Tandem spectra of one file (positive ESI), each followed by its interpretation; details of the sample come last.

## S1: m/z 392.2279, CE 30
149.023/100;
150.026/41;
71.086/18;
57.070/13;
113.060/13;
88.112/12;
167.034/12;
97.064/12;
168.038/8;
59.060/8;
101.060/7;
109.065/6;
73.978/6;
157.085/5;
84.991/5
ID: Ion formula probably C18H34NO8+. Another ion of the same compound would help confirm this. Estimated probability 0.68. The spectrum may be mixed. It comes off at 376 s.
Peak assignments: 57.070 C4H9+; 71.086 C5H11+; 84.991 C3HO3+; 88.112 C5H14N+; 97.064 C6H9O+; 101.060 C5H9O2+; 109.065 C7H9O+; 113.060 C6H9O2+; 149.023 C8H5O3+; 157.085 C8H13O3+; 167.034 C8H7O4+

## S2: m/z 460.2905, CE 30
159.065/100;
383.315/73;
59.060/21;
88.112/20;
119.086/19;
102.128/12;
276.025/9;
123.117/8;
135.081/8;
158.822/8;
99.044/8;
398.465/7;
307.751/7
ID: Ion formula probably C23H42NO8+. The call may need more than this one scan. Estimated probability 0.68. The spectrum may be mixed. It comes off at 376 s.
Peak assignments: 99.044 C5H7O2+; 119.086 C9H11+; 123.117 C9H15+; 135.081 C9H11O+; 159.065 C7H11O4+

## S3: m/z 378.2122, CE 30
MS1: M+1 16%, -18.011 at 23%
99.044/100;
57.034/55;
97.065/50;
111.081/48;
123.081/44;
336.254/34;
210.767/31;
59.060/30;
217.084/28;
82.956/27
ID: C17H32NO8+; most likely C17H28O8 as [M+NH4]+. No structure assigned. A better scan would help confirm this. Estimated probability 0.86. It comes off at 377 s.
Candidates for C17H28O8 [M+NH4]+, with the chance of each: C(OCC(COCC1CO1)(COCC1CO1)COCC1CO1)C1CO1 (34%); CCC(=O)OCC(COC(=O)CC)(COC(=O)CC)COC(=O)CC (5%); other (61%)
Peak assignments: 57.034 C3H5O+; 97.065 C6H9O+; 99.044 C5H7O2+; 111.081 C7H11O+; 123.081 C8H11O+

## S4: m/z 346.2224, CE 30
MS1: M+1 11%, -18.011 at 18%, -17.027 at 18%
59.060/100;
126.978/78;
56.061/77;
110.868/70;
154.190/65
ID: Ion formula probably C17H32NO6+. A better scan would help confirm this. Some main peaks are unassigned, so the spectrum may be mixed. It comes off at 377 s.

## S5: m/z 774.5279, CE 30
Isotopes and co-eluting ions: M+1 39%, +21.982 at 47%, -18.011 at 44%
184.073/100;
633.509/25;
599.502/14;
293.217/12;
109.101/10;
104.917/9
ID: Losses from the precursor: C2H8NO4P to 633.509. Fragments with one fitting formula: 109.101 C8H13+. No confident formula. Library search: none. It comes off at 377 s.

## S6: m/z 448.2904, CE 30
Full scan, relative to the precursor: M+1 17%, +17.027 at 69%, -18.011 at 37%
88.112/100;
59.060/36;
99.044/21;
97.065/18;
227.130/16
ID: Fragments with one fitting formula: 97.065 C6H9O+, 88.112 C5H14N+, 59.060 C2H7N2+. No confident formula. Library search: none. It comes off at 377 s.

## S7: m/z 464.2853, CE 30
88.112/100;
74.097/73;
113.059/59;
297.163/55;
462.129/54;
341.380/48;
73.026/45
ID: Ion formula probably C22H42NO9+. Another ion of the same compound would help confirm this. Estimated probability 0.89. The spectrum may be mixed. It comes off at 377 s.
Peak assignments: 74.097 C4H12N+; 88.112 C5H14N+; 113.059 C6H9O2+

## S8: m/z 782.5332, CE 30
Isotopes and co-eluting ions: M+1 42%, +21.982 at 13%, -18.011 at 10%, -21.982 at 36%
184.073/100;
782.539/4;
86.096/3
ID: Ion formula probably C43H77NO9P+. It comes off at 378 s.
Peak assignments: 184.073 C5H15NO4P+; 782.539 C43H77NO9P+ precursor

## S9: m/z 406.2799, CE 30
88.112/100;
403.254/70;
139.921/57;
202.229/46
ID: Ion formula probably C20H40NO7+. A better scan would help confirm this. The spectrum may be mixed. It comes off at 378 s.

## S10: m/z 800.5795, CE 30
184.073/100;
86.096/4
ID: Ion formula probably C44H83NO9P+. Estimated probability 0.88. The spectrum may be mixed. It comes off at 378 s.
Peak assignments: 86.096 C5H12N+; 184.073 C5H15NO4P+

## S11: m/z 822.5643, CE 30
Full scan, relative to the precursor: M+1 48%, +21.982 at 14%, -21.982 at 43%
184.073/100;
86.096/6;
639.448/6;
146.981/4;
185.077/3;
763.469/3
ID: Probably PC 38:6;O, C46H80NO9P, as [M+H]+. Estimated probability 0.89. It comes off at 378 s.
Peak assignments: 86.096 C5H12N+; 184.073 C5H15NO4P+

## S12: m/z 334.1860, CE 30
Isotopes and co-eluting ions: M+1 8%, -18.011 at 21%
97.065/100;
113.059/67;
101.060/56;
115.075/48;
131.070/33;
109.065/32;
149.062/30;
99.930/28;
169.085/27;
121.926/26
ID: C15H28NO7+; most likely C15H24O7 as [M+NH4]+. No structure assigned. Estimated probability 0.78. It comes off at 378 s.
Peak assignments: 97.065 C6H9O+; 101.060 C5H9O2+; 109.065 C7H9O+; 113.059 C6H9O2+; 115.075 C6H11O2+; 131.070 C6H11O3+; 169.085 C9H13O3+

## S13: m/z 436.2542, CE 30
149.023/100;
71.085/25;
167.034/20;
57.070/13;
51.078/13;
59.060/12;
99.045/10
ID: Fragments with one fitting formula: 71.085 C5H11+, 59.060 C2H7N2+, 57.070 C4H9+. No confident formula. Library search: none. The spectrum may be mixed. It comes off at 379 s.

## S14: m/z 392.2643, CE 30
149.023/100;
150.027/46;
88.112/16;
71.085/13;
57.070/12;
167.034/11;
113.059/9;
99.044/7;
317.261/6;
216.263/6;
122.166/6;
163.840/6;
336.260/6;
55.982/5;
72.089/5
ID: Ion formula probably C19H38NO7+. Another ion of the same compound would help confirm this. Estimated probability 0.69. The spectrum may be mixed. It comes off at 379 s.
Peak assignments: 57.070 C4H9+; 71.085 C5H11+; 88.112 C5H14N+; 99.044 C5H7O2+; 113.059 C6H9O2+; 149.023 C8H5O3+; 167.034 C8H7O4+

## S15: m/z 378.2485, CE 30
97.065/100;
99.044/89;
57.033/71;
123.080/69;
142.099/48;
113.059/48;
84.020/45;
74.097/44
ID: Ion formula probably C18H36NO7+. Estimated probability 0.86. The spectrum may be mixed. It comes off at 379 s.
Peak assignments: 57.033 C3H5O+; 97.065 C6H9O+; 99.044 C5H7O2+; 113.059 C6H9O2+; 123.080 C8H11O+

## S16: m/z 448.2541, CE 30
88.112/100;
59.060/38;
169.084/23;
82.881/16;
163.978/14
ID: Fragments with one fitting formula: 88.112 C5H14N+, 59.060 C2H7N2+. No confident formula. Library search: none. The spectrum may be mixed. It comes off at 379 s.

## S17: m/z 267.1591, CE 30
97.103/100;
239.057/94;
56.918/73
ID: Ion formula probably C15H23O4+. A better scan would help confirm this. Some main peaks are unassigned, so the spectrum may be mixed. The spectrum may be mixed. It comes off at 379 s.

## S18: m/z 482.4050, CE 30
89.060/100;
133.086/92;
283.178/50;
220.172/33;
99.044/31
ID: C25H56NO7+; most likely C25H52O7 as [M+NH4]+. No structure assigned. A better scan would help confirm this. Estimated probability 0.87. The spectrum may be mixed. It comes off at 379 s.
Candidates for C25H52O7 [M+NH4]+, with the chance of each: CCCCCCCCCCCCCOCCOCCOCCOCCOCCOCCO (25%); CCCCCCCCCCCC(C)OCCOCCOCCOCCOCCOCCO (in silico) (5%); other (70%)
Peak assignments: 99.044 C5H7O2+

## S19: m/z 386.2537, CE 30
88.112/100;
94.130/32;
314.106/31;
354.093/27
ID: Ion formula probably C20H36NO6+. Estimated probability 0.52. The spectrum may be mixed. It comes off at 379 s.
Peak assignments: 88.112 C5H14N+

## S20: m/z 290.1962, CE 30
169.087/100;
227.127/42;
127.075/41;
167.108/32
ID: Ion formula probably C14H28NO5+. A better scan would help confirm this. Some main peaks are unassigned, so the spectrum may be mixed. The spectrum may be mixed. It comes off at 379 s.

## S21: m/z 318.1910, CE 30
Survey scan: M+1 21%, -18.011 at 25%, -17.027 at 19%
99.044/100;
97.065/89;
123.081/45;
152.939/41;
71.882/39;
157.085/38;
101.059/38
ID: Ion formula probably C15H28NO6+. Estimated probability 0.87. It comes off at 380 s.
Peak assignments: 97.065 C6H9O+; 99.044 C5H7O2+; 101.059 C5H9O2+; 123.081 C8H11O+; 157.085 C8H13O3+

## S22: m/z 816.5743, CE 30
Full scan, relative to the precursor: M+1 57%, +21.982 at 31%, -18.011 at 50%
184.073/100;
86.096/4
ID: Probably PC 36:3;O2, C44H82NO10P, as [M+H]+. Estimated probability 0.88. It comes off at 380 s.
Peak assignments: 184.073 C5H15NO4P+

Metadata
Acquired on: Thermo Orbitrap ID-X Tribrid
Sample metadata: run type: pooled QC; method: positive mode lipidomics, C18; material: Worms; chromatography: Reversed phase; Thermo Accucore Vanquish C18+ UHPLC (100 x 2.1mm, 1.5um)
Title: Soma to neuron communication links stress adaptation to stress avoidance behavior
